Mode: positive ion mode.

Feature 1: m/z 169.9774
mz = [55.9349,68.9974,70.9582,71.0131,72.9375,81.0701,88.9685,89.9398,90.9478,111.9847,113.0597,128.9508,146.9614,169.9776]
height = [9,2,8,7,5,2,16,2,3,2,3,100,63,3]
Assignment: Reads as inorganic or metal-containing ion. Estimated probability 0.80. tR 6.8 min.

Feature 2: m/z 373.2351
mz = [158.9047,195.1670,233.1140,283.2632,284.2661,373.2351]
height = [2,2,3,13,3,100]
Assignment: Likely formula C21H34O4 ([M+Na]+, ion C21H34NaO4+). tR 6.8 min.

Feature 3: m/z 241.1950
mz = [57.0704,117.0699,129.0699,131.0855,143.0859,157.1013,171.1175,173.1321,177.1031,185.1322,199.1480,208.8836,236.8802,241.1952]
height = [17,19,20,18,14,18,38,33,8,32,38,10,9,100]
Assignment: Precursor loses C3H6 to 199.1480, C4H8 to 185.1322, C5H8 to 173.1321. Low-mass fragments fit 173.1321 C13H17+, 157.1013 C12H13+, 143.0859 C11H11+, 131.0855 C10H11+, 129.0699 C10H9+, 117.0699 C9H9+, 57.0704 C4H9+. tR 6.8 min.

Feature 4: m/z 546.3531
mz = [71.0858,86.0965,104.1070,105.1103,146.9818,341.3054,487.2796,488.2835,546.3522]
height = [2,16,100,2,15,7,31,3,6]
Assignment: Likely formula C26H54NO7P ([M+Na]+, ion C26H54NNaO7P+). Likely class: Glycerophospholipids. Estimated probability 0.99. tR 6.8 min.
Annotated peaks: m/z 86.0965 C5H12N+; m/z 104.1070 C5H14NO+; m/z 146.9818 C2H5NaO4P+; m/z 341.3054 C21H41O3+; m/z 487.2796 C23H45NaO7P+; m/z 546.3522 precursor

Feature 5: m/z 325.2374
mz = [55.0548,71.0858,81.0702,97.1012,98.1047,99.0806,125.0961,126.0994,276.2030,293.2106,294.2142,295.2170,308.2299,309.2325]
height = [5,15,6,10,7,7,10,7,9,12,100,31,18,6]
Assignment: Ion formula C19H33O4+; adduct and structure open. This scan alone may not settle the call. Much of the strong signal is not assigned to this ion. tR 6.8 min.

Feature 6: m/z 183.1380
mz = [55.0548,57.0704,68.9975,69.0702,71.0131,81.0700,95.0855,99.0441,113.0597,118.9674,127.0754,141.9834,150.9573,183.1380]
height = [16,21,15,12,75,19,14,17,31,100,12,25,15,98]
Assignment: Precursor loses C4H8 to 127.0754. Low-mass fragments fit 127.0754 C7H11O2+, 113.0597 C6H9O2+, 99.0441 C5H7O2+, 95.0855 C7H11+, 81.0700 C6H9+, 71.0131 C3H3O2+, 69.0702 C5H9+, 57.0704 C4H9+, 55.0548 C4H7+. tR 6.8 min.

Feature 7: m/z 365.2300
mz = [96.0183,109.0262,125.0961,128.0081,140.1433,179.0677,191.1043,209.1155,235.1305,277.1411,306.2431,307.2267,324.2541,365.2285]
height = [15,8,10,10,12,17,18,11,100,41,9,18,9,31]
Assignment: A weak lead: FA 18:2;O3 methyl ester, C19H34O5, [M+Na]+. Estimated probability 0.61. tR 6.8 min.
Annotated peaks: m/z 109.0262 C4H6NaO2+; m/z 125.0961 C8H13O+; m/z 179.0677 C8H12NaO3+; m/z 191.1043 C10H16NaO2+; m/z 209.1155 C10H18NaO3+; m/z 235.1305 C12H20NaO3+; m/z 277.1411 C14H22NaO4+; m/z 307.2267 C19H31O3+; m/z 365.2285 precursor

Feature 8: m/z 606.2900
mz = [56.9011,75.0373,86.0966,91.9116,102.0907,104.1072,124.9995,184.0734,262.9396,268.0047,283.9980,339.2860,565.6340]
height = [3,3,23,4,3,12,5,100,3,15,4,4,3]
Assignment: Low-mass fragments fit 104.1072 C5H14NO+, 86.0966 C5H12N+. tR 6.9 min.

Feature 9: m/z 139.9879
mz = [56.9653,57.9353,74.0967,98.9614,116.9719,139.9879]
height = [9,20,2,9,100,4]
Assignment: Reads as inorganic or metal-containing ion. Estimated probability 0.80. tR 6.9 min.

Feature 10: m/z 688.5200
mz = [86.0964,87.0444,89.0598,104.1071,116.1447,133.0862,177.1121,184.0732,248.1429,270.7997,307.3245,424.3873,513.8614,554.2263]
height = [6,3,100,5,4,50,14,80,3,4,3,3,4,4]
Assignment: Low-mass fragments fit 133.0862 C6H13O3+, 89.0598 C4H9O2+, 86.0964 C5H12N+. tR 6.9 min.

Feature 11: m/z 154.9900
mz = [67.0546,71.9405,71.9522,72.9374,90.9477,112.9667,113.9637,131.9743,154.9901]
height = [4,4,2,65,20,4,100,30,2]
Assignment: Reads as inorganic or metal-containing ion. Estimated probability 0.80. tR 6.9 min.

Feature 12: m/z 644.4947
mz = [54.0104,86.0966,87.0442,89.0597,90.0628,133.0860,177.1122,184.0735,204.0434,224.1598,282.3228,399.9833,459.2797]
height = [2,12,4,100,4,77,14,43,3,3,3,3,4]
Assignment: Low-mass fragments fit 133.0860 C6H13O3+, 89.0597 C4H9O2+, 86.0966 C5H12N+. tR 6.9 min.

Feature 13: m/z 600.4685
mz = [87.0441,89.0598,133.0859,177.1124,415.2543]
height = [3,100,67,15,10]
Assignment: [M+NH4]+ of C30H62O10; probably Polidocanol, CCCCCCCCCCCCOCCOCCOCCOCCOCCOCCOCCOCCOCCO or a near isomer. Likely class: Organooxygen compounds. Estimated probability 0.86. tR 6.9 min.
Candidates for C30H62O10 [M+NH4]+, with the chance of each: 0.86 Polidocanol, CCCCCCCCCCCCOCCOCCOCCOCCOCCOCCOCCOCCOCCO; 0.14 none of these
Annotated peaks: m/z 89.0598 C4H9O2+; m/z 133.0859 C6H13O3+; m/z 177.1124 C8H17O4+; m/z 415.2543 C18H39O10+

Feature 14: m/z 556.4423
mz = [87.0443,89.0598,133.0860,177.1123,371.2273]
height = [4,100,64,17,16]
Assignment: [M+NH4]+ of C28H58O9; probably Octaethylene glycol monododecyl ether, CCCCCCCCCCCCOCCOCCOCCOCCOCCOCCOCCOCCO or a near isomer. Likely class: Organooxygen compounds. Estimated probability 0.75. tR 6.9 min.
Candidates for C28H58O9 [M+NH4]+, with the chance of each: 0.75 Octaethylene glycol monododecyl ether, CCCCCCCCCCCCOCCOCCOCCOCCOCCOCCOCCOCCO; 0.25 none of these
Annotated peaks: m/z 87.0443 C4H7O2+; m/z 89.0598 C4H9O2+; m/z 133.0860 C6H13O3+; m/z 177.1123 C8H17O4+; m/z 371.2273 C16H35O9+

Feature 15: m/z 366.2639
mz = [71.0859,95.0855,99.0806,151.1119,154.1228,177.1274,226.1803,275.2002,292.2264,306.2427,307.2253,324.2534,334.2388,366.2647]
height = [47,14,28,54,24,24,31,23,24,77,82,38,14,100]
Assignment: Ion formula C21H36NO4+; adduct and structure open. Estimated probability 0.99. tR 6.9 min.
Annotated peaks: m/z 71.0859 C5H11+; m/z 95.0855 C7H11+; m/z 99.0806 C6H11O+; m/z 151.1119 C10H15O+; m/z 154.1228 C9H16NO+; m/z 177.1274 C12H17O+; m/z 226.1803 C13H24NO2+; m/z 275.2002 C18H27O2+; m/z 292.2264 C18H30NO2+; m/z 306.2427 C19H32NO2+; m/z 324.2534 C19H34NO3+; m/z 334.2388 C20H32NO3+; m/z 366.2647 precursor

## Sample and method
Sample origin: Mus musculus
Mass spectrometer: Q Exactive
Study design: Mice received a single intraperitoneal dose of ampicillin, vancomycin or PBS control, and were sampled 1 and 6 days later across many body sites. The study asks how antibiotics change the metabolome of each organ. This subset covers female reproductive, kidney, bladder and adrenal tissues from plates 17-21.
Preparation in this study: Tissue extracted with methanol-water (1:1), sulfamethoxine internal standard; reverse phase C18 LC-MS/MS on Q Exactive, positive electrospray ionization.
Extract: methanol-water (1:1)
Sex: female
Method: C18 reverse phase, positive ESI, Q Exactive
Project: ABX 3D Mouse Plates 17-21
Keywords: Antibiotics, mouse models
MassIVE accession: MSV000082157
